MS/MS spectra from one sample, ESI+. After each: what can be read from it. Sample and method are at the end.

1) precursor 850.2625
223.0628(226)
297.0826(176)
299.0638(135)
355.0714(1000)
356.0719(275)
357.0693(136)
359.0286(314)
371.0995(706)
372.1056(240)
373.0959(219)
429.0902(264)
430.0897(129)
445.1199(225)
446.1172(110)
Likely siloxane background ion. RT 624 s.

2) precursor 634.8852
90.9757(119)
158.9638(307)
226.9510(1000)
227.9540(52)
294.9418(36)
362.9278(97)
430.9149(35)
Likely inorganic or metal-containing ion. RT 728 s.

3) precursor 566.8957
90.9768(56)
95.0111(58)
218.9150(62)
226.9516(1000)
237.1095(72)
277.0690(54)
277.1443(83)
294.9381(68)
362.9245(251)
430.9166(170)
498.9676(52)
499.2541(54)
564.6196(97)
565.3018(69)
Likely inorganic or metal-containing ion. RT 702 s.

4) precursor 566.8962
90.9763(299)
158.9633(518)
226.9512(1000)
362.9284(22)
Likely inorganic or metal-containing ion. RT 729 s.

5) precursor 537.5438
80.9487(50)
90.9754(114)
123.0390(33)
158.9612(64)
209.0774(39)
226.9496(35)
237.1109(43)
267.1197(31)
279.1210(50)
281.2941(85) C18H37N2+
282.2773(1000) C18H36NO+
283.2829(158)
299.3059(93) C18H39N2O+
363.1439(33)
[M+H]+ of C34H68N2O2; a weak lead is N-[2-(hexadecanoylamino)ethyl]hexadecanamide, CCCCCCCCCCCCCCCC(=O)NCCNC(=O)CCCCCCCCCCCCCCC or something close to it. Likely class: Fatty Acyls. RT 686 s.
Possible structures for C34H68N2O2 [M+H]+ (probability): N-[2-(hexadecanoylamino)ethyl]hexadecanamide, CCCCCCCCCCCCCCCC(=O)NCCNC(=O)CCCCCCCCCCCCCCC, p=0.68; something else, p=0.32

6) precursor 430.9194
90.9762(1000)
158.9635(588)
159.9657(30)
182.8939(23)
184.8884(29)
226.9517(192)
Likely salt cluster ion: C6H6O12Na7+. RT 729 s.

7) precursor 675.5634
111.1136(47)
135.1156(102) C10H15+
149.1306(54) C11H17+
161.1294(63)
181.1268(46)
207.1353(53) C13H19O2+
229.1929(56) C17H25+
265.2520(74) C18H33O+
283.2632(149) C18H35O2+
284.2707(71)
321.3104(56) C22H41O+
339.2686(122) C24H35O+
357.2767(1000) C24H37O2+
358.2859(278)
C42H75O6+; most likely C42H74O6 as [M+H]+. No structure assigned. Likely class: Steroids and steroid derivatives. RT 587 s.
Possible structures for C42H74O6 [M+H]+ (probability): CCCCCCC(O)CCCCCCCCCCC(=O)OC1CCC2(C)C(CCC3C2CC(O)C2(C)C(C(C)CCC(=O)O)CCC32)C1 (in silico), p=0.08; CCCCCCC(O)CCCCCCCCCCC(=O)OC1CCC2(C)C(C1)CC(O)C1C2CCC2(C)C(C(C)CCC(=O)O)CCC12 (in silico), p=0.06; something else, p=0.86

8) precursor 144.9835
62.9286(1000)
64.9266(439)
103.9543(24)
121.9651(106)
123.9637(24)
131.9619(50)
Likely inorganic or metal-containing ion. RT 727 s.

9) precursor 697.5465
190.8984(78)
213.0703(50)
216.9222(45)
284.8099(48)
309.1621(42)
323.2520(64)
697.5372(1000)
Ion formula probably C42H74NaO6+. A better scan would help confirm this. RT 589 s.

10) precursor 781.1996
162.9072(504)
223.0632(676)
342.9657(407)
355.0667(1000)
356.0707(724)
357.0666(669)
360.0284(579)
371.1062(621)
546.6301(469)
Likely siloxane background ion. A better scan would help confirm this. RT 597 s.

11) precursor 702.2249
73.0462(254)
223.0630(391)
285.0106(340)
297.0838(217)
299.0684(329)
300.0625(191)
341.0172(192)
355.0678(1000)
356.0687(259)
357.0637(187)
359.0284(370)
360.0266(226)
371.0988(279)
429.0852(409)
Likely siloxane background ion. RT 570 s.

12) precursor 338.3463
69.0698(846) C5H9+
71.0859(352) C5H11+
81.0692(524) C6H9+
83.0852(931) C6H11+
93.0685(473) C7H9+
95.0846(1000) C7H11+
97.0647(548) C6H9O+
97.1005(937) C7H13+
100.0752(531) C5H10NO+
107.0852(346) C8H11+
109.1008(456) C8H13+
111.0807(541) C7H11O+
121.1006(430) C9H13+
135.1171(461) C10H15+
C22H44NO+; most likely C22H43NO as [M+H]+. No structure assigned. A better scan would help confirm this. RT 584 s.

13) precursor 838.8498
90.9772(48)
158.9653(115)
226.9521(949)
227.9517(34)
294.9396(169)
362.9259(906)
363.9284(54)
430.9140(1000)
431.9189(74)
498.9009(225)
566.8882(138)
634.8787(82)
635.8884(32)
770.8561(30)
Likely salt cluster ion: C12H8O20F6Na11+. RT 729 s.

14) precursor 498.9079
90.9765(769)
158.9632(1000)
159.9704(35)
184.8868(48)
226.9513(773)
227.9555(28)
Likely salt cluster ion: C7H3O10F6Na6+. RT 729 s.

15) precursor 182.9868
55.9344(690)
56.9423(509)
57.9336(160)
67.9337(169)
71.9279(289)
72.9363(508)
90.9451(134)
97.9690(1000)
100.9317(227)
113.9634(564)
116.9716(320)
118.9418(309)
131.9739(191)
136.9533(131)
Likely inorganic or metal-containing ion. RT 739 s.

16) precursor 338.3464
69.0700(530) C5H9+
81.0699(620) C6H9+
83.0854(469) C6H11+
93.0692(678) C7H9+
95.0849(1000) C7H11+
97.0638(550) C6H9O+
97.1008(874) C7H13+
100.0751(479) C5H10NO+
107.0846(652) C8H11+
109.1010(295) C8H13+
111.0800(513) C7H11O+
114.0899(303) C6H12NO+
121.1017(397) C9H13+
135.1164(591) C10H15+
C22H44NO+; most likely C22H43NO as [M+H]+. No structure assigned. A better scan would help confirm this. RT 617 s.

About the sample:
Organism: Homo sapiens
Instrument: maXis
Preparation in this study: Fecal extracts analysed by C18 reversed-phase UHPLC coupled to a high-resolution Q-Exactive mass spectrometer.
Clinical group: healthy
Material: feces
Data set: IBD Severity Part 2 Human Samples
MassIVE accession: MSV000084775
